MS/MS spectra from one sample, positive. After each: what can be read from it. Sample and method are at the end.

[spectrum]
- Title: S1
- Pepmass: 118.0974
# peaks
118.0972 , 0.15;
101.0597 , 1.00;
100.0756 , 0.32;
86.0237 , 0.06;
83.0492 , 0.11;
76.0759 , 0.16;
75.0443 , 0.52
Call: Tentative composition C4H12N3O+. Observed at 23 s.

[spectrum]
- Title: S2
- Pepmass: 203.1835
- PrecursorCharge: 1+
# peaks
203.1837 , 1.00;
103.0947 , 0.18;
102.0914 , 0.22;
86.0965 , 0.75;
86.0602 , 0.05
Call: Ion C11H24NO2+, likely [M+H]+ of C11H23NO2; structure open. What was isolated is the M+1 isotope of that ion. (p = 0.70). Observed at 24 s.

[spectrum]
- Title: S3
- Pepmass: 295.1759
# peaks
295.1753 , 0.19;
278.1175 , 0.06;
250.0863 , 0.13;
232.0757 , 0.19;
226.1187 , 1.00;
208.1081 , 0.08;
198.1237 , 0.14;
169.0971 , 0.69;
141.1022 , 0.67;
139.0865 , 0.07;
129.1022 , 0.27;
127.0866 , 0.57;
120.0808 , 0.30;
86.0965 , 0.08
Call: Tentative formulas, best first: C14H23N4O3+ (score 0.74, explains 87%). Top candidate: [M+H]+ of C14H22N4O3. Assuming C14H23N4O3+: peaks explained: 226.1187 C10H16N3O3+, 208.1081 C10H14N3O2+, 198.1237 C9H16N3O2+, 169.0971 C8H13N2O2+, 141.1022 C7H13N2O+, 139.0865 C7H11N2O+, 129.1022 C6H13N2O+, 127.0866 C6H11N2O+, 120.0808 C8H10N+, 86.0965 C5H12N+. Observed at 31 s.

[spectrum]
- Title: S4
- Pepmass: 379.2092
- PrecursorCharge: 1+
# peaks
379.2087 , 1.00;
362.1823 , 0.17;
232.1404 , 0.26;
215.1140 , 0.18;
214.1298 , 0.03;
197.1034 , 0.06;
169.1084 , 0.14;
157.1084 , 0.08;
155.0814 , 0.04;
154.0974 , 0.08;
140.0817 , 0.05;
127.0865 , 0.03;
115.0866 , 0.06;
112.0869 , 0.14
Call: [M+H]+ of C17H26N6O4; probably Arg-Gly-Phe, NC(N)=NCCCC(N)C(=O)NCC(=O)NC(Cc1ccccc1)C(=O)O or a near isomer. (p = 0.71). Observed at 33 s.
Candidates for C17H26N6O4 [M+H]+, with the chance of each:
  71% Arg-Gly-Phe, NC(N)=NCCCC(N)C(=O)NCC(=O)NC(Cc1ccccc1)C(=O)O
  29% something else
Peaks:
  379.2087 C17H27N6O4+ precursor
  362.1823 C17H24N5O4+ (loss of NH3)
  232.1404 C8H18N5O3+
  215.1140 C8H15N4O3+
  214.1298 C8H16N5O2+
  197.1034 C8H13N4O2+
  169.1084 C7H13N4O+
  157.1084 C6H13N4O+
  155.0814 C7H11N2O2+
  154.0974 C7H12N3O+
  140.0817 C6H10N3O+
  127.0865 C6H11N2O+
  115.0866 C5H11N2O+
  112.0869 C5H10N3+

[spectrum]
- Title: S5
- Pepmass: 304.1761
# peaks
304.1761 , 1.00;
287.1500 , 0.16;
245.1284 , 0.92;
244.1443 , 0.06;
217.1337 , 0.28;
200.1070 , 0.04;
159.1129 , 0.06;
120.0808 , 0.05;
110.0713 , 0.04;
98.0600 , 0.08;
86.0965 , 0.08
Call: [M+H]+ of C15H21N5O2; probably N=C(N)NCCCC1NC(=O)C(Cc2ccccc2)NC1=O or a near isomer. Likely class: Carboxylic acids and derivatives. (p = 0.74). Observed at 44 s.
Candidates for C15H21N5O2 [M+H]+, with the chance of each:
  74% N=C(N)NCCCC1NC(=O)C(Cc2ccccc2)NC1=O
  26% something else
Peaks:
  304.1761 C15H22N5O2+ precursor
  287.1500 C15H19N4O2+ (loss of NH3)
  245.1284 C14H17N2O2+ (loss of CH5N3)
  244.1443 C14H18N3O+ (loss of CH4N2O)
  217.1337 C13H17N2O+ (loss of C2H5N3O)
  200.1070 C13H14NO+
  159.1129 C7H15N2O2+
  120.0808 C8H10N+
  110.0713 C5H8N3+
  98.0600 C5H8NO+
  86.0965 C5H12N+

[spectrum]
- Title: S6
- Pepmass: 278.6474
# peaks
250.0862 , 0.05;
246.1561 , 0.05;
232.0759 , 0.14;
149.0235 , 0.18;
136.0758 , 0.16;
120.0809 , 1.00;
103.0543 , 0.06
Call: Not annotated. Observed at 63 s.

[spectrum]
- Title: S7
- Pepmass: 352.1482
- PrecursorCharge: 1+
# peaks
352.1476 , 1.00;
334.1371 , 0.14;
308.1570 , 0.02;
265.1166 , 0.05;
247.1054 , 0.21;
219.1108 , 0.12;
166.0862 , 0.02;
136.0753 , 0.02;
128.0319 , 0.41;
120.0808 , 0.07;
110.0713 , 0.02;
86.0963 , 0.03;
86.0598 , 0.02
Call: Ion C14H23N3NaO6+, likely [M+Na]+ of C14H23N3O6; structure open. (p = 0.89). Observed at 70 s.
Peaks:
  352.1476 C14H23N3NaO6+ precursor
  334.1371 C14H21N3NaO5+ (loss of H2O)
  308.1570 C13H23N3NaO4+ (loss of CO2)
  265.1166 C11H18N2NaO4+ (loss of C3H5NO2)
  247.1054 C11H16N2NaO3+
  219.1108 C10H16N2NaO2+
  166.0862 C9H12NO2+
  136.0753 C8H10NO+
  128.0319 C3H7NNaO3+
  120.0808 C8H10N+
  110.0713 C5H8N3+
  86.0963 C5H12N+
  86.0598 C4H8NO+

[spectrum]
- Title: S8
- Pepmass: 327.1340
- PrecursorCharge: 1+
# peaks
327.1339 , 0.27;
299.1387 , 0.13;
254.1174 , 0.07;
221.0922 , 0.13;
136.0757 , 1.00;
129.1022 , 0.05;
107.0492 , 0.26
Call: [M+H]+ of C18H18N2O4; probably O=C1NC(Cc2ccc(O)cc2)C(=O)NC1Cc1ccc(O)cc1 or a near isomer. Likely class: Carboxylic acids and derivatives. (p = 0.79). Observed at 88 s.
Candidates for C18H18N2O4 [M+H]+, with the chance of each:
  79% O=C1NC(Cc2ccc(O)cc2)C(=O)NC1Cc1ccc(O)cc1
  21% something else
Peaks:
  327.1339 C18H19N2O4+ precursor
  299.1387 C17H19N2O3+ (loss of CO)
  254.1174 C16H16NO2+ (loss of C2H3NO2)
  221.0922 C11H13N2O3+
  136.0757 C8H10NO+
  129.1022 C6H13N2O+
  107.0492 C7H7O+

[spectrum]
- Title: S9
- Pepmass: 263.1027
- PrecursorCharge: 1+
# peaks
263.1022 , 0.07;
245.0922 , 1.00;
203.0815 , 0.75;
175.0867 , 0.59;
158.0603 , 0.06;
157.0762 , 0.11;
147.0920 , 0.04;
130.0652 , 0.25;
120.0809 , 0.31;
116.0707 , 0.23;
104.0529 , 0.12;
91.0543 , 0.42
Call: [M+H]+ of C13H14N2O4; a weak lead is O=C(O)CC1NC(=O)C(Cc2ccccc2)NC1=O or something close to it. Likely class: Carboxylic acids and derivatives. (p = 0.66). Observed at 94 s.
Candidates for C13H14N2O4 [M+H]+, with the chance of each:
  66% O=C(O)CC1NC(=O)C(Cc2ccccc2)NC1=O
  6% 6-amino-3-benzyl-1,4-oxazocane-2,5,8-trione, NC1CC(=O)OC(=O)C(Cc2ccccc2)NC1=O
  28% something else
Peaks:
  263.1022 C13H15N2O4+ precursor
  245.0922 C13H13N2O3+ (loss of H2O)
  203.0815 C11H11N2O2+ (loss of C2H4O2)
  175.0867 C10H11N2O+ (loss of C3H4O3)
  158.0603 C10H8NO+
  157.0762 C10H9N2+
  147.0920 C9H11N2+
  130.0652 C9H8N+
  120.0809 C8H10N+
  116.0707 C5H10NO2+
  91.0543 C7H7+

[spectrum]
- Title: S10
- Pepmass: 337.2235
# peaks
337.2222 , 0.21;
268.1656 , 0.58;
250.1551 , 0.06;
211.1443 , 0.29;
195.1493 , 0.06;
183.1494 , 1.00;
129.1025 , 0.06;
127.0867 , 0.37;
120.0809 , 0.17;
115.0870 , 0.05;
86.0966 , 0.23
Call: By mass alone: 129.1025 C6H13N2O+, 120.0809 C8H10N+, 86.0966 C5H12N+. Often a marker: 120.0809 (phenylalanine immonium), 86.0966 (leucine or isoleucine immonium); isomers are possible. Tentative formulas, best first: C17H29N4O3+ (score 0.43, explains 100%). Observed at 106 s.

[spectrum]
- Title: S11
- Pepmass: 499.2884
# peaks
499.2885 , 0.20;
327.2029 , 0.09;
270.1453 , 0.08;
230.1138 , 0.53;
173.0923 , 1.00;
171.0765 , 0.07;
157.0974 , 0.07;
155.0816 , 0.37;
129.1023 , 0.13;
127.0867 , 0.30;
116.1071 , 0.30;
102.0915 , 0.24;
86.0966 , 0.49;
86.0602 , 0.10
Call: By mass alone: 86.0966 C5H12N+, 86.0602 C4H8NO+. Often a marker: 86.0966 (leucine or isoleucine immonium); isomers are possible. Observed at 107 s.

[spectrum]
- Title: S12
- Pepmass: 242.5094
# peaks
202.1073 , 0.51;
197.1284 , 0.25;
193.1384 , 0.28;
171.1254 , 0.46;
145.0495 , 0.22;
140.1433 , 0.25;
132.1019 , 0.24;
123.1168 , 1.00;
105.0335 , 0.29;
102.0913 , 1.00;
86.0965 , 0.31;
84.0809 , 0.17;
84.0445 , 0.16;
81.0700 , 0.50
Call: Unassigned. Observed at 120 s.

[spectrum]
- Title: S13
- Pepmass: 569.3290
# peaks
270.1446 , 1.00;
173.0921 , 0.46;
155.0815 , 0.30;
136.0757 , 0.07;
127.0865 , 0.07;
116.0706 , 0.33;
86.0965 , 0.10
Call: Tentative composition C26H45N6O8+. Likely class: Polypeptides. (p = 0.86). Observed at 126 s.
Peaks:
  270.1446 C12H20N3O4+
  173.0921 C7H13N2O3+
  155.0815 C7H11N2O2+
  136.0757 C8H10NO+
  127.0865 C6H11N2O+
  116.0706 C5H10NO2+
  86.0965 C5H12N+

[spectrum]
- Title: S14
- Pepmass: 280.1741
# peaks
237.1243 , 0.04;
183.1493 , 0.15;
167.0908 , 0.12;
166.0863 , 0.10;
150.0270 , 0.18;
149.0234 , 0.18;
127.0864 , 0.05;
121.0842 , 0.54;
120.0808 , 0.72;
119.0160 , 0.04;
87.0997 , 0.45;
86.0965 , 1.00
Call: Tentative composition C12H26NO6+. This scan alone may not settle the call. (p = 0.79). Observed at 126 s.
Peaks:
  167.0908 C6H15O5+
  166.0863 C9H12NO2+

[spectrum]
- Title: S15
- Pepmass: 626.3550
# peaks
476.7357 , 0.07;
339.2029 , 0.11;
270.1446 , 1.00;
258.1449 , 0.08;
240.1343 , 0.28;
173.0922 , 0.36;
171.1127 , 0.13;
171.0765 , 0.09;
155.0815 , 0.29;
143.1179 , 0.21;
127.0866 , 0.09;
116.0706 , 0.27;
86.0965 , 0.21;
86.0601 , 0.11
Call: Ion C28H48N7O9+, likely [M+H]+ of C28H47N7O9; structure open. (p = 0.74). Observed at 129 s.
Peaks:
  240.1343 C11H18N3O3+
  173.0922 C7H13N2O3+
  171.1127 C8H15N2O2+
  171.0765 C7H11N2O3+
  155.0815 C7H11N2O2+
  143.1179 C7H15N2O+
  127.0866 C6H11N2O+
  116.0706 C5H10NO2+
  86.0965 C5H12N+
  86.0601 C4H8NO+

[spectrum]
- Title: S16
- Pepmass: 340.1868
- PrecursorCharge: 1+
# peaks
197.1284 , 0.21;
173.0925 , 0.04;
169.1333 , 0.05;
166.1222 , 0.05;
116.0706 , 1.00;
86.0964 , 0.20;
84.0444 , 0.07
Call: [M+H]+ of C16H25N3O5; a weak lead is CCC(C)C(NC(=O)C1CCC(=O)N1)C(=O)N1CCCC1C(=O)O or something close to it. (p = 0.57). Observed at 132 s.
Candidates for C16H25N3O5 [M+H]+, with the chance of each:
  57% CCC(C)C(NC(=O)C1CCC(=O)N1)C(=O)N1CCCC1C(=O)O
  11% CC(C)CC(NC(=O)C1CCC(=O)N1)C(=O)N1CCCC1C(=O)O
  32% something else
Peaks:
  197.1284 C10H17N2O2+
  173.0925 C7H13N2O3+
  169.1333 C9H17N2O+
  166.1222 C10H16NO+
  116.0706 C5H10NO2+
  86.0964 C5H12N+
  84.0444 C4H6NO+

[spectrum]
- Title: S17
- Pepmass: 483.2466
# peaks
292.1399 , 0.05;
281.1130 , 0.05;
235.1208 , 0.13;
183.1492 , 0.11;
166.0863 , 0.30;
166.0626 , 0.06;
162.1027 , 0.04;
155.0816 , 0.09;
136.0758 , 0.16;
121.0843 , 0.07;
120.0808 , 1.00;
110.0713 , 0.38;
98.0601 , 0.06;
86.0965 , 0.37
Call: By mass alone: 120.0808 C8H10N+, 86.0965 C5H12N+. Often a marker: 120.0808 (phenylalanine immonium), 86.0965 (leucine or isoleucine immonium); isomers are possible. Observed at 136 s.

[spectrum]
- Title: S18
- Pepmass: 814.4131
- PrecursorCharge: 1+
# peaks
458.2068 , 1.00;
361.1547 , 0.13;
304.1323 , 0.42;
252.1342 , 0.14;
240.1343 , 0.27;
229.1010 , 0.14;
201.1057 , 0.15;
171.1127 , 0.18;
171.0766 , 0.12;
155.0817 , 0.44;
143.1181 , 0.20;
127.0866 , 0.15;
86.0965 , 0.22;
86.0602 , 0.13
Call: By mass alone: 143.1181 C7H15N2O+, 86.0965 C5H12N+, 86.0602 C4H8NO+. Often a marker: 86.0965 (leucine or isoleucine immonium); isomers are possible. Observed at 139 s.

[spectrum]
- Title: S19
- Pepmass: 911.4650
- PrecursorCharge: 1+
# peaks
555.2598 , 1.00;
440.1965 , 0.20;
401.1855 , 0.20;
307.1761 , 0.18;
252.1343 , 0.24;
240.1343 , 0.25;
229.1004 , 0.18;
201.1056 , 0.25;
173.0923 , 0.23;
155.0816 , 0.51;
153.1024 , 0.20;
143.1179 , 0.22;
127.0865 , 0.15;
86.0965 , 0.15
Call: By mass alone: 153.1024 C8H13N2O+, 86.0965 C5H12N+. Observed at 144 s.

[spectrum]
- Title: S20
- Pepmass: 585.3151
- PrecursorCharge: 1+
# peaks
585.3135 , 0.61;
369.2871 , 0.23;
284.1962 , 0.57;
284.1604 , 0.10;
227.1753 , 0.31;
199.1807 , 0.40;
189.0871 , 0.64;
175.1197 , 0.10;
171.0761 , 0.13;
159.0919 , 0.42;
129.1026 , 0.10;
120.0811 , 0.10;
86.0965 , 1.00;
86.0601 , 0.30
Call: By mass alone: 171.0761 C7H11N2O3+, 159.0919 C10H11N2+, 129.1026 C6H13N2O+, 120.0811 C8H10N+, 86.0965 C5H12N+, 86.0601 C4H8NO+. Often a marker: 159.0919 (tryptophan immonium), 86.0965 (leucine or isoleucine immonium); isomers are possible. Observed at 146 s.

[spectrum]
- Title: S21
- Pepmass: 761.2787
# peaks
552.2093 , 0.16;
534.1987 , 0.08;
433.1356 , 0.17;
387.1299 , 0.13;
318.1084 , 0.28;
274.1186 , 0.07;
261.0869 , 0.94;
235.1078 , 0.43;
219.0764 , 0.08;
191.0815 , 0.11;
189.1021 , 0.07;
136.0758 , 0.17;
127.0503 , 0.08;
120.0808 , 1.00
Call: By mass alone: 127.0503 C5H7N2O2+, 120.0808 C8H10N+. Often a marker: 120.0808 (phenylalanine immonium); isomers are possible. Observed at 151 s.

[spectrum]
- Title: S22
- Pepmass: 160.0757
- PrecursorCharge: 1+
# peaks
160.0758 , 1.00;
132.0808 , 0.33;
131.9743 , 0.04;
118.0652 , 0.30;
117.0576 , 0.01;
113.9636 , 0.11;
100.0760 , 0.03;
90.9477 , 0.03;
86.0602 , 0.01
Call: Likely Indole-3-acetaldehyde, O=CCc1c[nH]c2ccccc12 (C10H9NO, [M+H]+). Likely class: Indoles and derivatives. (p = 0.74). Observed at 155 s.
Candidates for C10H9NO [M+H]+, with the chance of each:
  74% Indole-3-acetaldehyde, O=CCc1c[nH]c2ccccc12
  26% something else
Peaks:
  160.0758 C10H10NO+ precursor
  132.0808 C9H10N+ (loss of CO)
  118.0652 C8H8N+ (loss of C2H2O)

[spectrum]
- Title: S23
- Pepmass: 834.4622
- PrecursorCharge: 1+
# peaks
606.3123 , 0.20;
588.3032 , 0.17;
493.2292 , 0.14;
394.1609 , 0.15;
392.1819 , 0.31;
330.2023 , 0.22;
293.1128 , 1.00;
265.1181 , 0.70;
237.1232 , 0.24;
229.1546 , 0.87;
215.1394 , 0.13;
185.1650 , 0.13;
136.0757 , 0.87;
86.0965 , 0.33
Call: By mass alone: 86.0965 C5H12N+. Often a marker: 86.0965 (leucine or isoleucine immonium); isomers are possible. Observed at 160 s.

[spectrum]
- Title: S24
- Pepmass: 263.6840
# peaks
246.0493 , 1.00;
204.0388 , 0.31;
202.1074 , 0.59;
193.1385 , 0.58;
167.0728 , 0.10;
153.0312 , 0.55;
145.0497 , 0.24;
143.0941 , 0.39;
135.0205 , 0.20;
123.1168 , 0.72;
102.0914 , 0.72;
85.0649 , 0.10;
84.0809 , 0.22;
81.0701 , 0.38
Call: No annotation. Observed at 169 s.

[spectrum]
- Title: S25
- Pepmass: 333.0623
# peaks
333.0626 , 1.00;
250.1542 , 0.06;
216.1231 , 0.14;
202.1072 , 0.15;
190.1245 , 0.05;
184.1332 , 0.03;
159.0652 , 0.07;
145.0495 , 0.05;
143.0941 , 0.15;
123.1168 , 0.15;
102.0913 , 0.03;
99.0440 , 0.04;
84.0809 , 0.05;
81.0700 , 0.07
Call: Ion formula C12H14N4NaO4S+; adduct and structure open. This ion alone may not settle the call. Observed at 173 s.

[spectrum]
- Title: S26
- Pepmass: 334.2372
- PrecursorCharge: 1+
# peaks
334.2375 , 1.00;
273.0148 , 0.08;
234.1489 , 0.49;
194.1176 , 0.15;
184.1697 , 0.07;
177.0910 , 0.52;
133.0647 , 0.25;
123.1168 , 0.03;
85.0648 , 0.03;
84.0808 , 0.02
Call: Ion C20H32NO3+, likely [M+H]+ of C20H31NO3; structure open. Likely class: Benzene and substituted derivatives. (p = 0.88). Observed at 174 s.
Peaks:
  334.2375 C20H32NO3+ precursor
  234.1489 C14H20NO2+
  194.1176 C11H16NO2+
  184.1697 C11H22NO+
  177.0910 C11H13O2+
  133.0647 C9H9O+
  123.1168 C9H15+
  85.0648 C5H9O+
  84.0808 C5H10N+

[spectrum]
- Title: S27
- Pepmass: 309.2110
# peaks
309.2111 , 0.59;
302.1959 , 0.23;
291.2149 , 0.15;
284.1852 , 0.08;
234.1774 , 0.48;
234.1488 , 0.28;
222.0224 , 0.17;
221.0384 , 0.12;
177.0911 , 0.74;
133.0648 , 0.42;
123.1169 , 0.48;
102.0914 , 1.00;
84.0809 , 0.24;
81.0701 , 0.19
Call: By mass alone: 123.1169 C9H15+, 84.0809 C5H10N+, 81.0701 C6H9+. Often a marker: 84.0809 (lysine or pipecolate immonium); isomers are possible. Observed at 175 s.

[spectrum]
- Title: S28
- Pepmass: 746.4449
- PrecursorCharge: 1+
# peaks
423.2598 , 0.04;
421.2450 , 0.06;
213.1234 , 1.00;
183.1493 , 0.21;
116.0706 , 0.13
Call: Tentative composition C37H60N7O9+. (p = 0.57). Observed at 176 s.
Peaks:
  213.1234 C10H17N2O3+
  183.1493 C10H19N2O+
  116.0706 C5H10NO2+

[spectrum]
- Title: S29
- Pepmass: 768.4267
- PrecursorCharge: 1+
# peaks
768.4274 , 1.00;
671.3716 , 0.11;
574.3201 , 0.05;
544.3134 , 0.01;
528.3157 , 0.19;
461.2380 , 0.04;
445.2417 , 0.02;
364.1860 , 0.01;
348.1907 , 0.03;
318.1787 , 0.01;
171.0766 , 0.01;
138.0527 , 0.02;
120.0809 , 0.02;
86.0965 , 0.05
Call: By mass alone: 120.0809 C8H10N+, 86.0965 C5H12N+. Often a marker: 86.0965 (leucine or isoleucine immonium); isomers are possible. Observed at 177 s.

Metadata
Sample origin: Homo sapiens
MS platform: Q Exactive
Extract: methanol-water (1:1)
Material: tooth powder
Clinical group: no disease reported
Method: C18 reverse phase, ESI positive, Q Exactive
Title: phase2 1000 teeth
